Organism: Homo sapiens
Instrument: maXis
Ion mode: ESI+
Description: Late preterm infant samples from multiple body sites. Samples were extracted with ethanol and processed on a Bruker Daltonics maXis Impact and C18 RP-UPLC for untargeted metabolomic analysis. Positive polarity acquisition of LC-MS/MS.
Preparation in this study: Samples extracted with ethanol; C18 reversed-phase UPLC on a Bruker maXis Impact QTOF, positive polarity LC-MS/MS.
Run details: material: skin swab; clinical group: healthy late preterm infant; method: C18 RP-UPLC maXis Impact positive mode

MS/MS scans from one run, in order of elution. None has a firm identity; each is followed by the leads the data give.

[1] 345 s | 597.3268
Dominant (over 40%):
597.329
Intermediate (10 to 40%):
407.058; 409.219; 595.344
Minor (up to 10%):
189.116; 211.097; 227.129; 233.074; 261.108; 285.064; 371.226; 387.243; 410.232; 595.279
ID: Best ion formula, uncertain: C29H50NaO11+. Estimated probability 0.63.
Peaks:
- 227.129 C12H19O4+
- 261.108 C13H18NaO4+
- 285.064 C12H13O8+
- 371.226 C16H35O9+
- 387.243 C20H35O7+
- 597.329 C29H50NaO11+ precursor

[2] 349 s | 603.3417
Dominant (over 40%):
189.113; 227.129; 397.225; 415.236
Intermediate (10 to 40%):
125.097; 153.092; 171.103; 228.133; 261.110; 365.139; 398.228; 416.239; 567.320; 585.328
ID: Best ion formula, uncertain: C30H51O12+.
Peaks:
- 125.097 C8H13O+
- 153.092 C9H13O2+
- 171.103 C9H15O3+
- 189.113 C9H17O4+
- 227.129 C12H19O4+
- 261.110 C15H17O4+
- 397.225 C21H33O7+
- 415.236 C21H35O8+
- 567.320 C30H47O10+ loss of 2 H2O
- 585.328 C30H49O11+ loss of H2O

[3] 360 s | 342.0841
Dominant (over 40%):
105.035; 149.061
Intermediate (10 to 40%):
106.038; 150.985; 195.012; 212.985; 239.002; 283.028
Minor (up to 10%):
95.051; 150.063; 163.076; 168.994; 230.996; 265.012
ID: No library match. Formula candidates: C13H17N3O6P+ (score 0.14, explains 94%).

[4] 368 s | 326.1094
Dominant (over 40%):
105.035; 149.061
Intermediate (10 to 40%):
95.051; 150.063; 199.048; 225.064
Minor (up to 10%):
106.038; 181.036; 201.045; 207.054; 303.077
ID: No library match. No confident formula.

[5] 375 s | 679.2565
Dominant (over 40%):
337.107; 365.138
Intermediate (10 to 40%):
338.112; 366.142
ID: Likely formula C19H20O5 ([2M+Na]+, ion C38H40NaO10+). This ion alone may not settle the call. Estimated probability 0.71.

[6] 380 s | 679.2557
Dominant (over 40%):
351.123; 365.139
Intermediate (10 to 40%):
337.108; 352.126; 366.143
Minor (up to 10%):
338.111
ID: Best ion formula, uncertain: C38H40NaO10+. Estimated probability 0.60.

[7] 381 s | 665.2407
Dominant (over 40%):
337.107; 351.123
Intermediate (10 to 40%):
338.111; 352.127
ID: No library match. Formula candidates: C39H37O10+ (score 0.19, explains 96%); C30H42NaO15+ (score 0.10, explains 100%).

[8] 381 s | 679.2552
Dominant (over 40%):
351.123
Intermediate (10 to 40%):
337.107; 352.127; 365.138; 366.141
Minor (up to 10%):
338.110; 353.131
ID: Best ion formula, uncertain: C38H40NaO10+. Estimated probability 0.60.

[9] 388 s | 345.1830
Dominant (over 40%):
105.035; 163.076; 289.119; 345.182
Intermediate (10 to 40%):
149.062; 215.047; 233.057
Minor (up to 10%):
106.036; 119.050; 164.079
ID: Likely formula C15H31O5P ([M+Na]+, ion C15H31NaO5P+). Likely class: Organic phosphonic acids and derivatives. This scan alone may not settle the call. Estimated probability 0.71.
Peaks:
- 105.035 C7H5O+
- 119.050 C8H7O+
- 149.062 C9H9O2+
- 163.076 C10H11O2+
- 215.047 C7H13NaO4P+
- 233.057 C7H15NaO5P+
- 289.119 C11H23NaO5P+ loss of C4H8
- 345.182 C15H31NaO5P+ precursor
Chance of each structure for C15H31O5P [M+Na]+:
- butyl 3-dibutoxyphosphorylpropanoate, CCCCOC(=O)CCP(=O)(OCCCC)OCCCC: 0.33
- butyl 2-dibutoxyphosphorylpropanoate, CCCCOC(=O)C(C)P(=O)(OCCCC)OCCCC: 0.05
- something else: 0.62

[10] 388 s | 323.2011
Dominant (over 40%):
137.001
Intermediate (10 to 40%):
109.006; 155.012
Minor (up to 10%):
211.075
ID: Likely butyl 3-dibutoxyphosphorylpropanoate, CCCCOC(=O)CCP(=O)(OCCCC)OCCCC (C15H31O5P, [M+H]+). Likely class: Organic phosphonic acids and derivatives. Estimated probability 0.72.
Peaks:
- 109.006 C2H6O3P+
- 137.001 C3H6O4P+
Chance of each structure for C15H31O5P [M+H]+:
- butyl 3-dibutoxyphosphorylpropanoate, CCCCOC(=O)CCP(=O)(OCCCC)OCCCC: 0.72
- something else: 0.28

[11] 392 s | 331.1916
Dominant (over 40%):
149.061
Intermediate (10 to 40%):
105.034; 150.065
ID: [M+Na]+ of C18H28O4; best candidate, uncertain: 2-(2-heptoxyethoxy)ethyl benzoate, CCCCCCCOCCOCCOC(=O)c1ccccc1. Estimated probability 0.58.
Peaks:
- 105.034 C7H5O+
- 149.061 C9H9O2+
Chance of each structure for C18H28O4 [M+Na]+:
- 2-(2-heptoxyethoxy)ethyl benzoate, CCCCCCCOCCOCCOC(=O)c1ccccc1: 0.58
- something else: 0.42

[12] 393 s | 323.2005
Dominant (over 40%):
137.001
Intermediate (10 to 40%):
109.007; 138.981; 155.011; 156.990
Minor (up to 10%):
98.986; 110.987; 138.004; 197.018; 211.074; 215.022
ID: Likely formula C15H31O5P ([M+H]+, ion C15H32O5P+). Estimated probability 0.71.
Peaks:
- 98.986 H4O4P+
- 109.007 C2H6O3P+
- 137.001 C3H6O4P+
- 138.981 C2H4O5P+
- 155.011 C3H8O5P+
Chance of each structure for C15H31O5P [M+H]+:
- butyl 3-dibutoxyphosphorylpropanoate, CCCCOC(=O)CCP(=O)(OCCCC)OCCCC: 0.35
- butyl 2-dibutoxyphosphorylpropanoate, CCCCOC(=O)C(C)P(=O)(OCCCC)OCCCC: 0.07
- something else: 0.58

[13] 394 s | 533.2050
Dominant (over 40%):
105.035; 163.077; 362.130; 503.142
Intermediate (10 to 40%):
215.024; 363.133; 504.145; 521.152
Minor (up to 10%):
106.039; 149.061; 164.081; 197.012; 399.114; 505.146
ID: Best ion formula, uncertain: C26H26FN8O4+. The call may need more than this one scan. Estimated probability 0.55.
Chance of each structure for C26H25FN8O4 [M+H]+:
- C#CCN(Cc1cc2c(=O)[nH]c(C)nc2cc1C)c1ccc(C(=O)NC(CCc2nn[nH]n2)C(=O)O)c(F)c1: 0.36
- something else: 0.64

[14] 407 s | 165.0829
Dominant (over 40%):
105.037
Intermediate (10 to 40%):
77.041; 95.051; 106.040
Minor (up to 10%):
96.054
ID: Best ion formula, uncertain: C10H11O2+. What was isolated is the M+2 isotope of that ion.

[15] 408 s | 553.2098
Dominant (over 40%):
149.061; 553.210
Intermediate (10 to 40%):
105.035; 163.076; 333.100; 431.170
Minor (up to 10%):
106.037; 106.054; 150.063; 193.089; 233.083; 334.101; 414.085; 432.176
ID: Likely formula C28H34O10 ([M+Na]+, ion C28H34NaO10+). Estimated probability 0.75.
Peaks:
- 105.035 C7H5O+
- 149.061 C9H9O2+
- 163.076 C10H11O2+
- 333.100 C17H17O7+
- 553.210 C28H34NaO10+ precursor
Chance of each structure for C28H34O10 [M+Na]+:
- bis[2-(2-benzoyloxyethoxy)ethyl] hexanedioate, O=C(CCCCC(=O)OCCOCCOC(=O)c1ccccc1)OCCOCCOC(=O)c1ccccc1: 0.30
- something else: 0.70

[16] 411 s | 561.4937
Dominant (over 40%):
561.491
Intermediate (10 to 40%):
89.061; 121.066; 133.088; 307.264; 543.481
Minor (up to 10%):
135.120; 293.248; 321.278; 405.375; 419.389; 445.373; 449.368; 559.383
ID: Composition C36H65O4+; not identified further. This scan alone may not settle the call. Estimated probability 0.96.
Peaks:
- 121.066 C8H9O+
- 293.248 C19H33O2+
- 307.264 C20H35O2+
- 321.278 C21H37O2+
- 405.375 C27H49O2+
- 419.389 C28H51O2+
- 445.373 C29H49O3+
- 449.368 C28H49O4+
- 543.481 C36H63O3+ loss of H2O
- 561.491 C36H65O4+ precursor

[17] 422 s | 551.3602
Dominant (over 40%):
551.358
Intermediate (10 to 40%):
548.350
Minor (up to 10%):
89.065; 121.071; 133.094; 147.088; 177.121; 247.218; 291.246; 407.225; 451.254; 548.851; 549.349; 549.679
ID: Best ion formula, uncertain: C29H52NaO8+. This ion alone may not settle the call.

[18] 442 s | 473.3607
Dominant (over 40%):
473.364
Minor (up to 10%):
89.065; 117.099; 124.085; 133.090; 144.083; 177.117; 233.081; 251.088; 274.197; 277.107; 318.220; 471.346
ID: Best ion formula, uncertain: C30H49O4+. This scan alone may not settle the call.

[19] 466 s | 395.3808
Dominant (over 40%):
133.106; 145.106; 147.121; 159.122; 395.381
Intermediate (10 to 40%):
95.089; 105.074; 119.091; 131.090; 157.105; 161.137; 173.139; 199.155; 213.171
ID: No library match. No confident formula.

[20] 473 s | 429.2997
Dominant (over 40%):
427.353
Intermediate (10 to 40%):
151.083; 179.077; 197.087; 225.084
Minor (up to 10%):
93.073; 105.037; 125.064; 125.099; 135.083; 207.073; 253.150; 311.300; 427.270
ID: Best ion formula, uncertain: C27H41O4+. This ion alone may not settle the call. Some main peaks are unassigned, so the spectrum may be mixed.

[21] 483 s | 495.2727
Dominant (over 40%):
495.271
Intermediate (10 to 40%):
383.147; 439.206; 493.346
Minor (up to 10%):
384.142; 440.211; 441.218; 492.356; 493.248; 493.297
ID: Best ion formula, uncertain: C30H40O4P+. This scan alone may not settle the call.

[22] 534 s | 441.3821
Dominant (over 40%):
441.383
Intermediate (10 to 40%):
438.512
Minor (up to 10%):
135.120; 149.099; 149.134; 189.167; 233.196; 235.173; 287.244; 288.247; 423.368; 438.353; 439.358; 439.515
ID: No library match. No confident formula. Fragments with one fitting formula: 149.134 C11H17+.

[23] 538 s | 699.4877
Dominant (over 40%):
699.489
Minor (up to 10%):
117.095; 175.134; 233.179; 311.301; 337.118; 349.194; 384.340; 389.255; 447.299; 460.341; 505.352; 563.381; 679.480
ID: Best ion formula, uncertain: C39H72O8P+. This ion alone may not settle the call.

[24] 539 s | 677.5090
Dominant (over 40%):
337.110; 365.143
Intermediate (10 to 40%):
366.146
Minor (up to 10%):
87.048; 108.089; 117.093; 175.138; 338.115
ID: Best ion formula, uncertain: C37H70N2NaO7+. This scan alone may not settle the call.

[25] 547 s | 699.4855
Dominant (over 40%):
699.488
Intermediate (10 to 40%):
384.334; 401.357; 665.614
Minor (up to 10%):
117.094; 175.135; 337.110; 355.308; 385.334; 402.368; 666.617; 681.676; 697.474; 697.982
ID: Best ion formula, uncertain: C38H69NO8P+. What was isolated is the M+1 isotope of that ion.

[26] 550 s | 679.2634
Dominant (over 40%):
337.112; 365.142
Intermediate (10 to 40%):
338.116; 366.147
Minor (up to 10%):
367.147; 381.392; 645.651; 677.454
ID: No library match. Formula candidates: C33H43O15+ (score 0.26, explains 71%).

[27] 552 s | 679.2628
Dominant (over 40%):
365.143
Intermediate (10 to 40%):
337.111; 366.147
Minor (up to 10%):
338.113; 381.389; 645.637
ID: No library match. Formula candidates: C33H43O15+ (score 0.31, explains 71%).

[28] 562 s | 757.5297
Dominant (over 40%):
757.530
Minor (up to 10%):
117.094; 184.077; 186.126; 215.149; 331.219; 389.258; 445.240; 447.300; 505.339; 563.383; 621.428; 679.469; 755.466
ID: Best ion formula, uncertain: C42H75N2NaO6P+. This ion alone may not settle the call. Estimated probability 0.86.
Peaks:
- 184.077 C12H10NO+
- 445.240 C19H39N2NaO6P+
- 757.530 C42H75N2NaO6P+ precursor

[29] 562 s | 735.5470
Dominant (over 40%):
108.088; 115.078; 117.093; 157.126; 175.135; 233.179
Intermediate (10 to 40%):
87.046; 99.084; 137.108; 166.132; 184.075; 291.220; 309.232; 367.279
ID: Best ion formula, uncertain: C42H76N2O6P+. This scan alone may not settle the call. Estimated probability 0.84.
Peaks:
- 87.046 C4H7O2+
- 117.093 C6H13O2+
